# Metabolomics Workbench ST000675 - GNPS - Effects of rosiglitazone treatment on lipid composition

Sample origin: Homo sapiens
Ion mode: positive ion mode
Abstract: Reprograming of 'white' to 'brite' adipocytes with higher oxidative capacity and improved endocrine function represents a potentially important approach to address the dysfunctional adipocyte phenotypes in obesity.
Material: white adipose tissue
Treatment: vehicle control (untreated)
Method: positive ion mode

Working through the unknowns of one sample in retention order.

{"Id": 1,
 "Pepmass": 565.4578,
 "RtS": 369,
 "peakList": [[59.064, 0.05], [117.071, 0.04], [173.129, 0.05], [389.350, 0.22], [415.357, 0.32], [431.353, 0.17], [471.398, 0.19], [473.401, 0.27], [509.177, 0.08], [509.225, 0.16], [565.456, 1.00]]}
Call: Tentative formulas, best first: C33H61N2O5+ 0.11.

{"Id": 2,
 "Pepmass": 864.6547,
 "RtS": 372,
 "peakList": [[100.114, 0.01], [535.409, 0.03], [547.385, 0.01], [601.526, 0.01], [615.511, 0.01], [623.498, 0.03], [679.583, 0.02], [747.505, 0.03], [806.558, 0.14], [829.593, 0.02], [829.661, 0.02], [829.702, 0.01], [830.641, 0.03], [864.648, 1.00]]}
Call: Ion formula probably C50H91NO8P+. A better scan would help confirm this.

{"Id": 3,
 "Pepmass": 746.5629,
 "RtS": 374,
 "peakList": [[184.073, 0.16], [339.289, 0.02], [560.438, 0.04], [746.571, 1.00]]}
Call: Assigned ions: 339.289 C21H39O3+, 184.073 C5H15NO4P+. Ion C41H81NO8P+, likely [M+H]+ of C41H80NO8P; structure open. Confidence 0.81.

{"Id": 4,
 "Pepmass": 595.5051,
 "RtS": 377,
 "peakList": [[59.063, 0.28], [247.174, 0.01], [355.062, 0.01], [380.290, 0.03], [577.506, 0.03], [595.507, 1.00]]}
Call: Ion formula probably C35H67N2O5+. This ion alone may not settle the call.

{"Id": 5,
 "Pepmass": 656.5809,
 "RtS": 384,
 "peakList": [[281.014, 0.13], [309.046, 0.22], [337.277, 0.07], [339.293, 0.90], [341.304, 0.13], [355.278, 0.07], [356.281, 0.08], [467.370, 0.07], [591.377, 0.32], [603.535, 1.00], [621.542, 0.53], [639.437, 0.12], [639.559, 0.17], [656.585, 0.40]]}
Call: Ion formula probably C39H78NO6+. Confidence 0.53.

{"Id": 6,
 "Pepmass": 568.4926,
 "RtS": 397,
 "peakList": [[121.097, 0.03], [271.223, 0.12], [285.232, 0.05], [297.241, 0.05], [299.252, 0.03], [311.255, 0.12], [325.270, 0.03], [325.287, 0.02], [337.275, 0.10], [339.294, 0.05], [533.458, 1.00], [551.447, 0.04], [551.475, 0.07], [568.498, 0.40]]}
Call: Ion C34H66NO5+, likely [M+NH4]+ of C34H62O5; structure open. Class: Glycerolipids. A better scan would help confirm this. Confidence 0.91.

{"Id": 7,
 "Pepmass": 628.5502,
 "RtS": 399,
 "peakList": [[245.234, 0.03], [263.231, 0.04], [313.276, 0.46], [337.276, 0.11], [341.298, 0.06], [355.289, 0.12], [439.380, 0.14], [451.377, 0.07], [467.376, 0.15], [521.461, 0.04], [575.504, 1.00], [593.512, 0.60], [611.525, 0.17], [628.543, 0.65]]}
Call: Neutral losses: NH3 to 611.525, H2O + NH3 to 593.512.

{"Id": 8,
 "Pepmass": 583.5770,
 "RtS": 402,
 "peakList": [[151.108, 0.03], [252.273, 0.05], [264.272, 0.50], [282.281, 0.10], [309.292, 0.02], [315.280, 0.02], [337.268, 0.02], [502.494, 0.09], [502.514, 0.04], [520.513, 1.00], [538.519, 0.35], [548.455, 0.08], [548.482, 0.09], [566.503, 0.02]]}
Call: Fragments: 538.519 C34H68NO3+, 520.513 C34H66NO2+, 282.281 C18H36NO+, 264.272 C18H34N+. Tentatively the lipid Cer 36:1;O2 (C36H71NO3, [M+NH4]+). Confidence 0.57.

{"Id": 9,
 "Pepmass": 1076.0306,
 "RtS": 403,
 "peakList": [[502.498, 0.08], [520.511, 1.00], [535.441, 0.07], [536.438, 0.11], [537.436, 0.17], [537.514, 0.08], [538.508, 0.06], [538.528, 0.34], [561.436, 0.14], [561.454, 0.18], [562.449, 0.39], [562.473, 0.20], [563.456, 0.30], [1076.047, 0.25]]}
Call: Ion formula C68H135N2O6+; adduct and structure open. This ion alone may not settle the call. Much of the strong signal is not assigned to this ion.

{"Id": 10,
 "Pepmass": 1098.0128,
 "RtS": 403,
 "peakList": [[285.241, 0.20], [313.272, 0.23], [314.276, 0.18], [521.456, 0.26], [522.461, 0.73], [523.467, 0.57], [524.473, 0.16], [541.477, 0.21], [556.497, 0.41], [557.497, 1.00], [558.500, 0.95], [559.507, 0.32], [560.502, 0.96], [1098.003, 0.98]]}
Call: Ion formula C68H134N2NaO6+; adduct and structure open. This ion alone may not settle the call. Much of the strong signal is not assigned to this ion.

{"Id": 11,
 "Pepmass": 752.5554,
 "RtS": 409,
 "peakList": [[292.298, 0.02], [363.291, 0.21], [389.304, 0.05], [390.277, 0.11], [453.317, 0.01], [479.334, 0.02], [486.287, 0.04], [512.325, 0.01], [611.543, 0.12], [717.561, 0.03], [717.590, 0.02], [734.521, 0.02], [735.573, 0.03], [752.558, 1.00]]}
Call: Fragments: 611.543 C41H71O3+, 389.304 C25H41O3+, 363.291 C23H39O3+. Ion C43H79NO7P+, likely [M+H]+ of C43H78NO7P; structure open. Class: Glycerophospholipids. Confidence 0.97.

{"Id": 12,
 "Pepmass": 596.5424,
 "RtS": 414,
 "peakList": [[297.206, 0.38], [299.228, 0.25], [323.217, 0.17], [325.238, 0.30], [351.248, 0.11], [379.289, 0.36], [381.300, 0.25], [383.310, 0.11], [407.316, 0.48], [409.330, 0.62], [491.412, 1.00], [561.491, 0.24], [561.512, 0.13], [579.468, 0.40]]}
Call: Ion formula probably C40H70NO2+. A better scan would help confirm this.

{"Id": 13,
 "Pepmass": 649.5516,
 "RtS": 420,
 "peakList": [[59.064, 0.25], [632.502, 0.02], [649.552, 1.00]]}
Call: Ion formula probably C39H73N2O5+. This ion alone may not settle the call.

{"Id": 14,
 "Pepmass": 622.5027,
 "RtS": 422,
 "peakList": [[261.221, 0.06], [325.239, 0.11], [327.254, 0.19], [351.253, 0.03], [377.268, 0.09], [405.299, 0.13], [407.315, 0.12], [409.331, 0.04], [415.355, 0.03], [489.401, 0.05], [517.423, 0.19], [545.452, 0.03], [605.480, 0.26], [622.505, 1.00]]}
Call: Assigned ions: 605.480 C37H65O6+, 517.423 C33H57O4+, 405.299 C25H41O4+, 327.254 C19H35O4+. Ion C37H68NO6+, likely [M+NH4]+ of C37H64O6; structure open. Class: Glycerolipids. Confidence 0.90.

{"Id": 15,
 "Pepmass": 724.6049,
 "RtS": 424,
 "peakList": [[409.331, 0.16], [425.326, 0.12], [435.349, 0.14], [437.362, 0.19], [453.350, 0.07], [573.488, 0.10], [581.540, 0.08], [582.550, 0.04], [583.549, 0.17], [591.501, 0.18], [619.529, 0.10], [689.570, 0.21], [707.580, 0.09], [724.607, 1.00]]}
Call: Tentative formulas, best first: C43H82NO7+ 0.79. Under C43H82NO7+: assigned ions: 689.570 C43H77O6+, 591.501 C37H67O5+, 583.549 C40H71O2+, 437.362 C27H49O4+, 435.349 C27H47O4+, 409.331 C25H45O4+. Neutral losses: NH3 to 707.580, H2O + NH3 to 689.570.
